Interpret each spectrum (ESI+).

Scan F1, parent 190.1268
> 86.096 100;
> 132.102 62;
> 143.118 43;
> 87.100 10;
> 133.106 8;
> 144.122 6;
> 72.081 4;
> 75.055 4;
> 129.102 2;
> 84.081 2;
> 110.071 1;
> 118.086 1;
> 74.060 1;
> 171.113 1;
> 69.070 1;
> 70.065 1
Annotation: Ion C8H17N2O3+, likely [M+H]+ of C8H16N2O3; structure open. Likely class: Carboxylic acids and derivatives. What was isolated is the M+1 isotope of that ion. Retention 47 s.

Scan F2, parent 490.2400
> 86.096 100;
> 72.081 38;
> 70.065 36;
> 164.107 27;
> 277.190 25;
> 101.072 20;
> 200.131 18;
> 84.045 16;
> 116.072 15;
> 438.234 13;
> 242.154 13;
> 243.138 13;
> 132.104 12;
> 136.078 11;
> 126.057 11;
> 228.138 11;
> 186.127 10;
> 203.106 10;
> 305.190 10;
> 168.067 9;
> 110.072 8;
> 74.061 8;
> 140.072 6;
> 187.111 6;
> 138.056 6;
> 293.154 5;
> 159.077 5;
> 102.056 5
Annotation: Fragments with one fitting formula: 140.072 C7H10NO2+, 86.096 C5H12N+, 84.045 C4H6NO+, 74.061 C3H8NO+, 72.081 C4H10N+, 70.065 C4H8N+. Often a marker: 86.096 (leucine or isoleucine immonium), 84.045 (glutamate or glutamine fragment), 70.065 (proline immonium); isomers are possible. Retention 85 s.

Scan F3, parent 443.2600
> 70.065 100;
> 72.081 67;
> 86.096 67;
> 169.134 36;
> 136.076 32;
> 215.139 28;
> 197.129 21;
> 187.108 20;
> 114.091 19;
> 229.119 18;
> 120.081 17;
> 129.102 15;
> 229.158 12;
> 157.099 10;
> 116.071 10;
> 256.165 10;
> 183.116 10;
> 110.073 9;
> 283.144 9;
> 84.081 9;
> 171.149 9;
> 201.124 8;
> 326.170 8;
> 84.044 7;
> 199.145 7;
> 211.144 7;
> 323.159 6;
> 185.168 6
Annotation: Fragments with one fitting formula: 120.081 C8H10N+, 116.071 C5H10NO2+, 86.096 C5H12N+, 84.081 C5H10N+, 84.044 C4H6NO+, 72.081 C4H10N+, 70.065 C4H8N+. Often a marker: 120.081 (phenylalanine immonium), 86.096 (leucine or isoleucine immonium), 70.065 (proline immonium); isomers are possible. Retention 108 s.

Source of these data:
Source: Mus musculus
Acquired on: Q Exactive
Study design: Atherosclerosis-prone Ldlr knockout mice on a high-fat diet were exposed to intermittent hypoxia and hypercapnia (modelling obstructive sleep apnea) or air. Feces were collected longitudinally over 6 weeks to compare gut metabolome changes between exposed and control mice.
Preparation in this study: Fecal samples extracted and analysed by reversed-phase LC-MS/MS on a Q Exactive in positive mode; features detected and networked with GNPS, m/z 75-1000.
Method: RPLC positive mode Q Exactive
Genotype: Ldlr knockout
Medium: high-fat diet
Time: age 12 weeks
Material: feces
Health: obstructive sleep apnea model
Treatment: intermittent hypoxia and hypercapnia
Title: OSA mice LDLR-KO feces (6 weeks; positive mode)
Keywords: sleep apnea, atherosclerosis, gut microbiome, gut metabolome, metabolic diseases
